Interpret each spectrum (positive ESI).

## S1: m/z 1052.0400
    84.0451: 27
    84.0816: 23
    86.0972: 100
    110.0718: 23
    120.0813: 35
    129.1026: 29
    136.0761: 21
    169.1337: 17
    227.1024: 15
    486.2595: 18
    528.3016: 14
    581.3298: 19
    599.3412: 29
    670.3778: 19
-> Low-mass fragments fit 136.0761 C8H10NO+, 86.0972 C5H12N+, 84.0816 C5H10N+, 84.0451 C4H6NO+. It comes off at 8.4 min.

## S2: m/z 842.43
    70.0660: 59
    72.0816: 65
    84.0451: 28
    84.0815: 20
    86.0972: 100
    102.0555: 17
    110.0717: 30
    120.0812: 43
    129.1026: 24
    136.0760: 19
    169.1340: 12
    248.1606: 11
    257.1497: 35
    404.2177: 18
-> Low-mass fragments fit 169.1340 C9H17N2O+, 136.0760 C8H10NO+, 110.0717 C5H8N3+, 102.0555 C4H8NO2+, 86.0972 C5H12N+, 84.0815 C5H10N+, 84.0451 C4H6NO+, 72.0816 C4H10N+, 70.0660 C4H8N+. It comes off at 8.5 min.

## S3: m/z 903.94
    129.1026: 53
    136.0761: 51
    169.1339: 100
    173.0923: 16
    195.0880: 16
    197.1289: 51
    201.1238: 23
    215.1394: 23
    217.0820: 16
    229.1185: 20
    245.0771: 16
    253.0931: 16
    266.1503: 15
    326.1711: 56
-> Low-mass fragments fit 173.0923 C7H13N2O3+, 169.1339 C9H17N2O+, 136.0761 C8H10NO+. It comes off at 8.5 min.

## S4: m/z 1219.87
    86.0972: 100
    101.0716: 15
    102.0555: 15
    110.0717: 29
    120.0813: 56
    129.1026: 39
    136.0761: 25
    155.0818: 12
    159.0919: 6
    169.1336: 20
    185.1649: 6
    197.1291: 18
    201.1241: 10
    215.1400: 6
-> Low-mass fragments fit 159.0919 C10H11N2+, 155.0818 C7H11N2O2+, 136.0761 C8H10NO+, 110.0717 C5H8N3+, 102.0555 C4H8NO2+, 101.0716 C4H9N2O+, 86.0972 C5H12N+. It comes off at 8.5 min.

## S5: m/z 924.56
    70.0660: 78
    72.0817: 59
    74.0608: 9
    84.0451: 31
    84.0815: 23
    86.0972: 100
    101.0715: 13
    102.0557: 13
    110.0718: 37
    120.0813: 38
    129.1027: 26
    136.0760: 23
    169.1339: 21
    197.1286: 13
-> Low-mass fragments fit 136.0760 C8H10NO+, 102.0557 C4H8NO2+, 101.0715 C4H9N2O+, 86.0972 C5H12N+, 84.0815 C5H10N+, 84.0451 C4H6NO+, 74.0608 C3H8NO+, 72.0817 C4H10N+, 70.0660 C4H8N+. It comes off at 8.5 min.

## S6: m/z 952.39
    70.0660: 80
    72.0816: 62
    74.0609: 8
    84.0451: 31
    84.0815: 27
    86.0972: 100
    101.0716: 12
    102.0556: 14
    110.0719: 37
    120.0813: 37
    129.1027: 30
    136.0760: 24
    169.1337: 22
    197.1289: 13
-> Low-mass fragments fit 136.0760 C8H10NO+, 102.0556 C4H8NO2+, 101.0716 C4H9N2O+, 86.0972 C5H12N+, 84.0815 C5H10N+, 84.0451 C4H6NO+, 74.0609 C3H8NO+, 72.0816 C4H10N+, 70.0660 C4H8N+. It comes off at 8.5 min.

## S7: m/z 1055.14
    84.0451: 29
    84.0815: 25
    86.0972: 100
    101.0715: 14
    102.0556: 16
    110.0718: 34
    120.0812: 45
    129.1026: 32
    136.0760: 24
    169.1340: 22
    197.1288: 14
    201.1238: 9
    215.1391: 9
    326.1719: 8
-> Low-mass fragments fit 169.1340 C9H17N2O+, 136.0760 C8H10NO+, 102.0556 C4H8NO2+, 101.0715 C4H9N2O+, 86.0972 C5H12N+, 84.0815 C5H10N+, 84.0451 C4H6NO+. It comes off at 8.5 min.

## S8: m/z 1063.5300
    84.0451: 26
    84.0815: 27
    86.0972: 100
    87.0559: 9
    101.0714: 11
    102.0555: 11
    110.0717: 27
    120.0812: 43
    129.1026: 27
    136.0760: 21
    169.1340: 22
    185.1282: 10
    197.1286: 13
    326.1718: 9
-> Low-mass fragments fit 169.1340 C9H17N2O+, 136.0760 C8H10NO+, 110.0717 C5H8N3+, 102.0555 C4H8NO2+, 101.0714 C4H9N2O+, 87.0559 C3H7N2O+, 86.0972 C5H12N+, 84.0815 C5H10N+, 84.0451 C4H6NO+. It comes off at 8.4 min.

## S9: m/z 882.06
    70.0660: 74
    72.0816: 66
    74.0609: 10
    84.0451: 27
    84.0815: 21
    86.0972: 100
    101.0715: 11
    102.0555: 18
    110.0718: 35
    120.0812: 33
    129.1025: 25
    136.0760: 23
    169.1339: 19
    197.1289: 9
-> Low-mass fragments fit 169.1339 C9H17N2O+, 136.0760 C8H10NO+, 102.0555 C4H8NO2+, 101.0715 C4H9N2O+, 86.0972 C5H12N+, 84.0815 C5H10N+, 84.0451 C4H6NO+, 74.0609 C3H8NO+, 72.0816 C4H10N+, 70.0660 C4H8N+. It comes off at 8.5 min.

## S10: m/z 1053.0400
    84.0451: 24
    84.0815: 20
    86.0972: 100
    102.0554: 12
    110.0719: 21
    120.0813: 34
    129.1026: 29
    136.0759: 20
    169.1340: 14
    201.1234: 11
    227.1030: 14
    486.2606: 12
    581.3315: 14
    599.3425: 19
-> Low-mass fragments fit 169.1340 C9H17N2O+, 136.0759 C8H10NO+, 102.0554 C4H8NO2+, 86.0972 C5H12N+, 84.0815 C5H10N+, 84.0451 C4H6NO+. It comes off at 8.4 min.

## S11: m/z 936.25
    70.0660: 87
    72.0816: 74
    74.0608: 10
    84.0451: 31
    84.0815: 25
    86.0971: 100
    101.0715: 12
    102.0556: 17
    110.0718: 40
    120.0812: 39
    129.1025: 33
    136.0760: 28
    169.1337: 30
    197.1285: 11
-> Low-mass fragments fit 136.0760 C8H10NO+, 110.0718 C5H8N3+, 102.0556 C4H8NO2+, 101.0715 C4H9N2O+, 86.0971 C5H12N+, 84.0815 C5H10N+, 84.0451 C4H6NO+, 74.0608 C3H8NO+, 72.0816 C4H10N+, 70.0660 C4H8N+. It comes off at 8.5 min.

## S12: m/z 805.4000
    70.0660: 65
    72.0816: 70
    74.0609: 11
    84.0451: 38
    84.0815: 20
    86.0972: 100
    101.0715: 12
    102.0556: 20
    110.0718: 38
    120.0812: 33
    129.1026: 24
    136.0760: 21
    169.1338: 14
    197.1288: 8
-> Low-mass fragments fit 136.0760 C8H10NO+, 102.0556 C4H8NO2+, 101.0715 C4H9N2O+, 86.0972 C5H12N+, 84.0815 C5H10N+, 84.0451 C4H6NO+, 74.0609 C3H8NO+, 72.0816 C4H10N+, 70.0660 C4H8N+. It comes off at 8.5 min.

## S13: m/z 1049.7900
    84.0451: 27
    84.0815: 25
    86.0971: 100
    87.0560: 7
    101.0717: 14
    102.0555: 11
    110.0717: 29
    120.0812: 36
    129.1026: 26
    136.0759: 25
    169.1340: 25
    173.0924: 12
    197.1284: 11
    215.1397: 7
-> Low-mass fragments fit 173.0924 C7H13N2O3+, 169.1340 C9H17N2O+, 136.0759 C8H10NO+, 110.0717 C5H8N3+, 102.0555 C4H8NO2+, 101.0717 C4H9N2O+, 87.0560 C3H7N2O+, 86.0971 C5H12N+, 84.0815 C5H10N+, 84.0451 C4H6NO+. It comes off at 8.5 min.

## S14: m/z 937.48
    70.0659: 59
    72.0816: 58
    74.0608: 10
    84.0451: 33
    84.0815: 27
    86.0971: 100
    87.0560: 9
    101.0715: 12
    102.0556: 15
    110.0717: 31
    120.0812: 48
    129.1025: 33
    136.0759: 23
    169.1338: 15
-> Low-mass fragments fit 136.0759 C8H10NO+, 110.0717 C5H8N3+, 102.0556 C4H8NO2+, 101.0715 C4H9N2O+, 87.0560 C3H7N2O+, 86.0971 C5H12N+, 84.0815 C5H10N+, 84.0451 C4H6NO+, 74.0608 C3H8NO+, 72.0816 C4H10N+, 70.0659 C4H8N+. It comes off at 8.4 min.

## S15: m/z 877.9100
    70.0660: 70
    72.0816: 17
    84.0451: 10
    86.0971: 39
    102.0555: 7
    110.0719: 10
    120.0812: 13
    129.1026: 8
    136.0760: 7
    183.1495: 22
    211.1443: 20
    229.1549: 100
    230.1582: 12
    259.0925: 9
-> Low-mass fragments fit 136.0760 C8H10NO+, 102.0555 C4H8NO2+, 86.0971 C5H12N+, 84.0451 C4H6NO+, 72.0816 C4H10N+, 70.0660 C4H8N+. It comes off at 8.5 min.

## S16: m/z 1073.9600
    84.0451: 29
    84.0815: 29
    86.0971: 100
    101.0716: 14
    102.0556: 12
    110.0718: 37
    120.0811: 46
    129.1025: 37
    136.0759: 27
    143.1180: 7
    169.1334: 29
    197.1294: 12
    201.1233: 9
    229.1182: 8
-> Low-mass fragments fit 136.0759 C8H10NO+, 102.0556 C4H8NO2+, 101.0716 C4H9N2O+, 86.0971 C5H12N+, 84.0815 C5H10N+, 84.0451 C4H6NO+. It comes off at 8.5 min.

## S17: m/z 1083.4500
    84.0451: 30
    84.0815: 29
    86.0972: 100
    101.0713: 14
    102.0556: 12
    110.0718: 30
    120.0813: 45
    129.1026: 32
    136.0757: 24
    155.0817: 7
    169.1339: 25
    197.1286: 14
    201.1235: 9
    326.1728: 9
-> Low-mass fragments fit 169.1339 C9H17N2O+, 102.0556 C4H8NO2+, 101.0713 C4H9N2O+, 86.0972 C5H12N+, 84.0815 C5H10N+, 84.0451 C4H6NO+. It comes off at 8.5 min.

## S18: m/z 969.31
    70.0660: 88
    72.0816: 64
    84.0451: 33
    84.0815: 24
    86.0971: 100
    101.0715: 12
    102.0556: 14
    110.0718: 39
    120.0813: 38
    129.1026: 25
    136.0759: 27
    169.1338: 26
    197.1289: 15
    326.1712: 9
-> Low-mass fragments fit 136.0759 C8H10NO+, 102.0556 C4H8NO2+, 101.0715 C4H9N2O+, 86.0971 C5H12N+, 84.0815 C5H10N+, 84.0451 C4H6NO+, 72.0816 C4H10N+, 70.0660 C4H8N+. It comes off at 8.5 min.

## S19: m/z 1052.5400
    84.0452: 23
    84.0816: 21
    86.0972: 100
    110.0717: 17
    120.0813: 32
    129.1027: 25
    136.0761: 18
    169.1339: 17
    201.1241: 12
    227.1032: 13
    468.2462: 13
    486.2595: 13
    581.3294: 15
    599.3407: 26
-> Low-mass fragments fit 169.1339 C9H17N2O+, 136.0761 C8H10NO+, 110.0717 C5H8N3+, 86.0972 C5H12N+, 84.0816 C5H10N+, 84.0452 C4H6NO+. It comes off at 8.4 min.

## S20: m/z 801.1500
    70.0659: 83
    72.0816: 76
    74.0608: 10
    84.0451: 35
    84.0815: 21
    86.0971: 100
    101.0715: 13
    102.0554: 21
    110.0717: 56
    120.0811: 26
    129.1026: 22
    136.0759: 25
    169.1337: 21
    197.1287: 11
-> Low-mass fragments fit 136.0759 C8H10NO+, 110.0717 C5H8N3+, 102.0554 C4H8NO2+, 101.0715 C4H9N2O+, 86.0971 C5H12N+, 84.0815 C5H10N+, 84.0451 C4H6NO+, 74.0608 C3H8NO+, 72.0816 C4H10N+, 70.0659 C4H8N+. It comes off at 8.5 min.

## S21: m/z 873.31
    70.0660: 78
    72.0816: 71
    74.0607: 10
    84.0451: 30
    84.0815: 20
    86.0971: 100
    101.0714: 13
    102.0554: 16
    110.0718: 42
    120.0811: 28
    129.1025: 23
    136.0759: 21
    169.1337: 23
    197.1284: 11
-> Low-mass fragments fit 136.0759 C8H10NO+, 110.0718 C5H8N3+, 102.0554 C4H8NO2+, 101.0714 C4H9N2O+, 86.0971 C5H12N+, 84.0815 C5H10N+, 84.0451 C4H6NO+, 74.0607 C3H8NO+, 72.0816 C4H10N+, 70.0660 C4H8N+. It comes off at 8.5 min.

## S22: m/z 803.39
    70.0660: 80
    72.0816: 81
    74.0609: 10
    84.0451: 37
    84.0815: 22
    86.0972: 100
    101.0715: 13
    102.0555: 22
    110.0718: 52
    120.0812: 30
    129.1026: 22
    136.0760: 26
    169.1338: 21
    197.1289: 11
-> Low-mass fragments fit 136.0760 C8H10NO+, 102.0555 C4H8NO2+, 101.0715 C4H9N2O+, 86.0972 C5H12N+, 84.0815 C5H10N+, 84.0451 C4H6NO+, 74.0609 C3H8NO+, 72.0816 C4H10N+, 70.0660 C4H8N+. It comes off at 8.5 min.

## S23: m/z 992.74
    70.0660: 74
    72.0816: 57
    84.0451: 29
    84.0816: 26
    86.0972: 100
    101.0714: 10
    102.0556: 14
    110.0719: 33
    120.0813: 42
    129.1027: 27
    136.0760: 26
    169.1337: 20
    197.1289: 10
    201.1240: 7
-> Low-mass fragments fit 136.0760 C8H10NO+, 102.0556 C4H8NO2+, 101.0714 C4H9N2O+, 86.0972 C5H12N+, 84.0816 C5H10N+, 84.0451 C4H6NO+, 72.0816 C4H10N+, 70.0660 C4H8N+. It comes off at 8.4 min.

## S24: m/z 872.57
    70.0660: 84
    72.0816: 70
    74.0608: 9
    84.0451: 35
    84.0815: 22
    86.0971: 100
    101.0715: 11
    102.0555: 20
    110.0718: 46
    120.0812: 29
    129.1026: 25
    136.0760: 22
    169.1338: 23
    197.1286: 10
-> Low-mass fragments fit 136.0760 C8H10NO+, 110.0718 C5H8N3+, 102.0555 C4H8NO2+, 101.0715 C4H9N2O+, 86.0971 C5H12N+, 84.0815 C5H10N+, 84.0451 C4H6NO+, 74.0608 C3H8NO+, 72.0816 C4H10N+, 70.0660 C4H8N+. It comes off at 8.5 min.

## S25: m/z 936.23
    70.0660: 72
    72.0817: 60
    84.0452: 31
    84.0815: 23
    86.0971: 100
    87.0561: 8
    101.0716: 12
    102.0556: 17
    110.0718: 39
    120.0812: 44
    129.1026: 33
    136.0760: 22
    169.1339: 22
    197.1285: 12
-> Low-mass fragments fit 169.1339 C9H17N2O+, 136.0760 C8H10NO+, 102.0556 C4H8NO2+, 101.0716 C4H9N2O+, 87.0561 C3H7N2O+, 86.0971 C5H12N+, 84.0815 C5H10N+, 84.0452 C4H6NO+, 72.0817 C4H10N+, 70.0660 C4H8N+. It comes off at 8.5 min.

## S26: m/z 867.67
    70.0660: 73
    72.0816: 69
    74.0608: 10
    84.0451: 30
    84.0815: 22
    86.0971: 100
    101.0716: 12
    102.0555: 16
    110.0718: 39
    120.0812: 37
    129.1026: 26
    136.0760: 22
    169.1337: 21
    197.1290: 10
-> Low-mass fragments fit 136.0760 C8H10NO+, 102.0555 C4H8NO2+, 101.0716 C4H9N2O+, 86.0971 C5H12N+, 84.0815 C5H10N+, 84.0451 C4H6NO+, 74.0608 C3H8NO+, 72.0816 C4H10N+, 70.0660 C4H8N+. It comes off at 8.5 min.

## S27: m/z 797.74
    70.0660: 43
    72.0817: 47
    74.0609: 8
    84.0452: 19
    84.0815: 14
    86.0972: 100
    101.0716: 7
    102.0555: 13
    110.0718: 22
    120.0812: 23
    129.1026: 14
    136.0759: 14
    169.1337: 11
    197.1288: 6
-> Low-mass fragments fit 136.0759 C8H10NO+, 102.0555 C4H8NO2+, 101.0716 C4H9N2O+, 86.0972 C5H12N+, 84.0815 C5H10N+, 84.0452 C4H6NO+, 74.0609 C3H8NO+, 72.0817 C4H10N+, 70.0660 C4H8N+. It comes off at 8.5 min.

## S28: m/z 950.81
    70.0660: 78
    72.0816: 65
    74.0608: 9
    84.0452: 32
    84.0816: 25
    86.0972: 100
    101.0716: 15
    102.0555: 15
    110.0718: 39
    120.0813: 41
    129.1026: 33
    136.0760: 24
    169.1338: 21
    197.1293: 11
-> Low-mass fragments fit 136.0760 C8H10NO+, 102.0555 C4H8NO2+, 101.0716 C4H9N2O+, 86.0972 C5H12N+, 84.0816 C5H10N+, 84.0452 C4H6NO+, 74.0608 C3H8NO+, 72.0816 C4H10N+, 70.0660 C4H8N+. It comes off at 8.4 min.

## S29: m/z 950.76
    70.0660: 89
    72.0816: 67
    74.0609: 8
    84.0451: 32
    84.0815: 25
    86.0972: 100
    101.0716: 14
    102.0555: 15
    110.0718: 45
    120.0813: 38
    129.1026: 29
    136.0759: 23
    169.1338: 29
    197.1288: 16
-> Low-mass fragments fit 136.0759 C8H10NO+, 102.0555 C4H8NO2+, 101.0716 C4H9N2O+, 86.0972 C5H12N+, 84.0815 C5H10N+, 84.0451 C4H6NO+, 74.0609 C3H8NO+, 72.0816 C4H10N+, 70.0660 C4H8N+. It comes off at 8.5 min.

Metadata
Species: Nostoc punctiforme
Mass spectrometer: Q Exactive
Preparation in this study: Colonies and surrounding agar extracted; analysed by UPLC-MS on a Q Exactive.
Genotype: pks2 knockout
Strain: ATCC 29133 (PCC 73102)
Project: Nostoc punctiforme ATCC 29133
